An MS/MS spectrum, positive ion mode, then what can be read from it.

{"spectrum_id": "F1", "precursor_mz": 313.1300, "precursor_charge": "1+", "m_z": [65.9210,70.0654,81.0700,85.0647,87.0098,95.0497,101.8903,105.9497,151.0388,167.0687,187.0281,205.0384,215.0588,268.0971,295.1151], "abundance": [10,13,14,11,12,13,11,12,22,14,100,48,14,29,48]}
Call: By mass alone: 95.0497 C6H7O+, 81.0700 C6H9+, 70.0654 C4H8N+. Formula: undetermined. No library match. Observed at 0.8 min.

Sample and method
Species: Homo sapiens
MS platform: Q Exactive
Run details: method: C18 reverse phase, positive ESI, Q Exactive; time: day 0; extract: ethanol-water (9:1); material: arm skin swab
